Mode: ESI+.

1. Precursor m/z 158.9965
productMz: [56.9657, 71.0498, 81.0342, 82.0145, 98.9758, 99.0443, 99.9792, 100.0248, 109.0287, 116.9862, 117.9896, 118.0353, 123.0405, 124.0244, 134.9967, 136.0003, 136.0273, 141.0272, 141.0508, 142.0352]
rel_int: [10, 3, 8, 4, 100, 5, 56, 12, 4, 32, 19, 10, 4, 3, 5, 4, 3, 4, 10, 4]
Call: Losses from the precursor: C2H2O to 116.9862, C2H4O2 to 98.9758. Energy setting: 27.5.

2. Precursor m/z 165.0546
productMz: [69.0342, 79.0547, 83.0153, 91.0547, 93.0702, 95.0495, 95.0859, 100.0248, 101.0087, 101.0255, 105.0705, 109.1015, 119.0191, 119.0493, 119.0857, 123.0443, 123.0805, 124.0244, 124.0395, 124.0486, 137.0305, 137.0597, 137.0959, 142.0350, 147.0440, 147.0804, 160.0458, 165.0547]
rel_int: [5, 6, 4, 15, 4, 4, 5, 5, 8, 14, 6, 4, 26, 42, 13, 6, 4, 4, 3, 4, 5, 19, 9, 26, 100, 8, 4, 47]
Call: Tentative composition C9H9O3+. This spectrum alone may not be enough to confirm it. Confidence 0.67. Energy setting: 27.5.
Annotated peaks: 69.0342 C4H5O+; 79.0547 C6H7+; 91.0547 C7H7+; 95.0495 C6H7O+; 119.0493 C8H7O+; 123.0443 C7H7O2+; 137.0597 C8H9O2+; 147.0440 C9H7O2+; 165.0547 C9H9O3+ precursor

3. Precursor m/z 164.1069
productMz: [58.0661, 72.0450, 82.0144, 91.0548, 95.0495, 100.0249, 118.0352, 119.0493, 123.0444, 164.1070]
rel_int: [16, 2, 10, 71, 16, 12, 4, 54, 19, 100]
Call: Ion C10H14NO+, likely [M+H]+ of C10H13NO; structure open. Confidence 0.73. Energy setting: 27.5.
Annotated peaks: 58.0661 C3H8N+; 91.0548 C7H7+; 95.0495 C6H7O+; 119.0493 C8H7O+; 164.1070 C10H14NO+ precursor

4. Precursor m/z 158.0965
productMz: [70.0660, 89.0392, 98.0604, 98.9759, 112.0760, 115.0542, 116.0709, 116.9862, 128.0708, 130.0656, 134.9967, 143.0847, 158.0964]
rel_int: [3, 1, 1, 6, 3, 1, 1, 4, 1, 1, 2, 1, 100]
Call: Losses from the precursor: C2H4 to 130.0656. Fragments with one fitting formula: 130.0656 C9H8N+, 115.0542 C9H7+. Energy setting: 27.5.

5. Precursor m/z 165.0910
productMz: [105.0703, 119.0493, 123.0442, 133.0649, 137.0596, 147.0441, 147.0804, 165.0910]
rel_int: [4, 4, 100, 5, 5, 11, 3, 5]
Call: Ion C10H13O2+, likely [M+H]+ of C10H12O2; structure open. Confidence 0.72. Energy setting: 27.5.
Annotated peaks: 123.0442 C7H7O2+; 133.0649 C9H9O+; 137.0596 C8H9O2+; 165.0910 C10H13O2+ precursor

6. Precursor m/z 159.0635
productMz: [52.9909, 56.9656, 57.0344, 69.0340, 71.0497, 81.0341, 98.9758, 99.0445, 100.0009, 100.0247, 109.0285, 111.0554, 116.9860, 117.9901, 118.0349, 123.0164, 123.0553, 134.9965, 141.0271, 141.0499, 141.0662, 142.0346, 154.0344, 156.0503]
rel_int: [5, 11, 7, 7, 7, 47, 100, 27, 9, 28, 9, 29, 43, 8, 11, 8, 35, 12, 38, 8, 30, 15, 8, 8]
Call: Fragments with one fitting formula: 111.0554 C5H7N2O+. Energy setting: 27.5.

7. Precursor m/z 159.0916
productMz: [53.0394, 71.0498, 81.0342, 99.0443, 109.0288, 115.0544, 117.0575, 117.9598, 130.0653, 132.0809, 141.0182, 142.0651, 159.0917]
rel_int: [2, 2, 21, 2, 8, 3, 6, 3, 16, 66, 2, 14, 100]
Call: Ion C10H11N2+, likely [M+H]+ of C10H10N2; structure open. Confidence 0.78. Energy setting: 27.5.
Annotated peaks: 115.0544 C9H7+; 130.0653 C9H8N+; 132.0809 C9H10N+; 142.0651 C10H8N+; 159.0917 C10H11N2+ precursor
Structure candidates for C10H10N2 [M+H]+, most likely first: 14% 1,2,3,4-tetrahydropyrrolo[2,3-b]indole, c1ccc2c3c([nH]c2c1)NCC3; 86% something else

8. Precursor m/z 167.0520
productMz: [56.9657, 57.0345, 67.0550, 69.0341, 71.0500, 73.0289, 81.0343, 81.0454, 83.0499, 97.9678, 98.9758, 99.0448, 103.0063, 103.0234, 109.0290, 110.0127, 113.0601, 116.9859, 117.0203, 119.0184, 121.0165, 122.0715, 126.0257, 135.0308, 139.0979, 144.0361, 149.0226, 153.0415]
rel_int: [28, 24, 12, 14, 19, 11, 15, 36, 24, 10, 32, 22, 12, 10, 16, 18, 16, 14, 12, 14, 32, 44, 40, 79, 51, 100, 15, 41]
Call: Fragments with one fitting formula: 122.0715 C6H8N3+. Energy setting: 27.5.

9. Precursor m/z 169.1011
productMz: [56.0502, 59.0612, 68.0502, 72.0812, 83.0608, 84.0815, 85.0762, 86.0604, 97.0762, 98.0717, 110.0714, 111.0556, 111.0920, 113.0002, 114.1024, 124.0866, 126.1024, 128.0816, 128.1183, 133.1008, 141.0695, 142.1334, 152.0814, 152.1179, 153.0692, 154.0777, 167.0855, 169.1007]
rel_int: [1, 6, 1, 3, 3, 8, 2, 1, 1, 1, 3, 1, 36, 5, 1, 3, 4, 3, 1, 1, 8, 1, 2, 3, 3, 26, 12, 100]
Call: Losses from the precursor: C2H4 to 141.0695. Fragments with one fitting formula: 141.0695 C11H9+. Energy setting: 27.5.

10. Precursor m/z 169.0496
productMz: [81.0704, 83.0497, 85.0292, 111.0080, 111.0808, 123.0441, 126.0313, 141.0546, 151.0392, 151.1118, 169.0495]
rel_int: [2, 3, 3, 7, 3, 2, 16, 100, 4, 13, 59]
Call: [M+H]+ of C8H8O4; best candidate, uncertain: 2,6-Dimethoxyquinone, COC1=CC(=O)C=C(OC)C1=O. Class: Organooxygen compounds. Confidence 0.65. Energy setting: 27.5.
Annotated peaks: 111.0080 C5H3O3+; 126.0313 C6H6O3+•; 141.0546 C7H9O3+; 151.0392 C8H7O3+; 169.0495 C8H9O4+ precursor
Structure candidates for C8H8O4 [M+H]+, most likely first: 65% 2,6-Dimethoxyquinone, COC1=CC(=O)C=C(OC)C1=O; 8% 2,5-Dimethoxy-1,4-benzoquinone, COC1=CC(=O)C(OC)=CC1=O; 7% 4,5-dimethoxycyclohexa-3,5-diene-1,2-dione, COC1=CC(=O)C(=O)C=C1OC; 3% 3,5-dimethoxycyclohexa-3,5-diene-1,2-dione, COC1=CC(=O)C(=O)C(OC)=C1; 17% something else

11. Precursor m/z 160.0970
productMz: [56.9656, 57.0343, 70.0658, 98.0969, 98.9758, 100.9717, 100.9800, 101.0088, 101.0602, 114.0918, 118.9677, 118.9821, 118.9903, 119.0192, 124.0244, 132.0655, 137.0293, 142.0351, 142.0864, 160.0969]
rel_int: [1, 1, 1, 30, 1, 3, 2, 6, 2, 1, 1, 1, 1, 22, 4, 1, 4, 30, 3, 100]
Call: Ion C7H14NO3+, likely [M+H]+ of C7H13NO3; structure open. Energy setting: 27.5.

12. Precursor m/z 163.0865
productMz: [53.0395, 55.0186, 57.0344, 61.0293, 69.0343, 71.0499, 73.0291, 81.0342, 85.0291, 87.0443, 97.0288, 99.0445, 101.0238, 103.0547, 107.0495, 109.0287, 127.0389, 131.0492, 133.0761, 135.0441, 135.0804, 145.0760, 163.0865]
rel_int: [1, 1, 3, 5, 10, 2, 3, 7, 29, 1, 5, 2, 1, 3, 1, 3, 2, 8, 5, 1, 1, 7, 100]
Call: Ion C9H11N2O+, likely [M+H]+ of C9H10N2O; structure open. Energy setting: 27.5.

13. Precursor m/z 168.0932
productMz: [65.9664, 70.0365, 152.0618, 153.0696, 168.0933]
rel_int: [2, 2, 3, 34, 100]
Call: Tentative composition C8H11FN3+. Confidence 0.64. Energy setting: 27.5.
Annotated peaks: 152.0618 C7H7FN3+; 153.0696 C7H8FN3+•; 168.0933 C8H11FN3+ precursor

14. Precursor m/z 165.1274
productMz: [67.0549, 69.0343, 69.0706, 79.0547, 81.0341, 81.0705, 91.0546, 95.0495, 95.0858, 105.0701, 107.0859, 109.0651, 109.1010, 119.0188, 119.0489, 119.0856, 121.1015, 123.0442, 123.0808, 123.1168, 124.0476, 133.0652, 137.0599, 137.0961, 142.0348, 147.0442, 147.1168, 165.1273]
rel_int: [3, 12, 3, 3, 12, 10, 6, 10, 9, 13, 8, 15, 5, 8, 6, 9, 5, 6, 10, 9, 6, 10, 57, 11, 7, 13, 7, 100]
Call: Ion formula C11H17O+; adduct and structure open. Confidence 1.00. Energy setting: 27.5.
Annotated peaks: 67.0549 C5H7+; 69.0343 C4H5O+; 69.0706 C5H9+; 79.0547 C6H7+; 81.0341 C5H5O+; 81.0705 C6H9+; 91.0546 C7H7+; 95.0495 C6H7O+; 95.0858 C7H11+; 105.0701 C8H9+; 107.0859 C8H11+; 109.0651 C7H9O+; 109.1010 C8H13+; 119.0856 C9H11+; 121.1015 C9H13+; 123.0808 C8H11O+; 123.1168 C9H15+; 137.0961 C9H13O+; 147.1168 C11H15+; 165.1273 C11H17O+ precursor
Structure candidates for C11H16O [M+H]+, most likely first: 25% Jasmone, CCC=CCC1=C(C)CCC1=O; 8% 3,5-dimethyl-4-methylidene-9-oxabicyclo[3.3.1]non-2-ene, C=C1C(C)=CC2CCCC1(C)O2; 67% something else

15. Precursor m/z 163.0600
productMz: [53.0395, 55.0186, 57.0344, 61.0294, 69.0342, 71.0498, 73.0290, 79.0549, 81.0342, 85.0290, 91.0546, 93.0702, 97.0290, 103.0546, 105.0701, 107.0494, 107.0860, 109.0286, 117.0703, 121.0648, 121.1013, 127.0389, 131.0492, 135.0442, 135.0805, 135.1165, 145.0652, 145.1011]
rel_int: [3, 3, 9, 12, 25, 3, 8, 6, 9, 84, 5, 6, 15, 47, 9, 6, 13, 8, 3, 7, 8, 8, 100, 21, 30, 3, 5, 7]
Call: Ion formula C6H11O5+; adduct and structure open. Energy setting: 27.5.

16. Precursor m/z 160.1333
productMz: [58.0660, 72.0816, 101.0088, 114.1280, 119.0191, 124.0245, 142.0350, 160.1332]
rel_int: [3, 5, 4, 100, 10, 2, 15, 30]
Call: Tentative composition C8H18NO2+. This spectrum alone may not be enough to confirm it. Confidence 0.84. Energy setting: 27.5.
Annotated peaks: 72.0816 C4H10N+; 114.1280 C7H16N+; 160.1332 C8H18NO2+ precursor

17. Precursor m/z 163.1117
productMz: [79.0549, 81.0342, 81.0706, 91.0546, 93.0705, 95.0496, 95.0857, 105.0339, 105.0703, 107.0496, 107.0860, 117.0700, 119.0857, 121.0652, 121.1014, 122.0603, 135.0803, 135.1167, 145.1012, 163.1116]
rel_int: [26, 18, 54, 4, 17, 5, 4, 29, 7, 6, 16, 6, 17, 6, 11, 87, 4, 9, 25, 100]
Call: Ion formula C11H15O+; adduct and structure open. Confidence 1.00. Energy setting: 27.5.
Annotated peaks: 79.0549 C6H7+; 81.0342 C5H5O+; 81.0706 C6H9+; 91.0546 C7H7+; 93.0705 C7H9+; 95.0496 C6H7O+; 95.0857 C7H11+; 105.0339 C7H5O+; 105.0703 C8H9+; 107.0496 C7H7O+; 107.0860 C8H11+; 117.0700 C9H9+; 119.0857 C9H11+; 121.0652 C8H9O+; 121.1014 C9H13+; 135.0803 C9H11O+; 135.1167 C10H15+; 145.1012 C11H13+; 163.1116 C11H15O+ precursor

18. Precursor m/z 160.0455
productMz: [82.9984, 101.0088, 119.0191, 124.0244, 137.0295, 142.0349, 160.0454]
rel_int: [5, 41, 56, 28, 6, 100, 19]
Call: Likely magnesium adduct ion: MgC4H10NO4+. Confidence 0.84. Energy setting: 27.5.

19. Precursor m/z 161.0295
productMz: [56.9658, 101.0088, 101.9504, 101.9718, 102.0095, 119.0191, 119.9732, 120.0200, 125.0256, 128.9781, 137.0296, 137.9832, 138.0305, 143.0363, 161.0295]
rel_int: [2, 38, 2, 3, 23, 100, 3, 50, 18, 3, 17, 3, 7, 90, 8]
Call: Likely magnesium adduct ion: MgC4H9O5+. Confidence 0.83. Energy setting: 27.5.

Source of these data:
Source given for the study: Taxus wallichiana var. chinensis
Acquired on: Q Exactive
Study: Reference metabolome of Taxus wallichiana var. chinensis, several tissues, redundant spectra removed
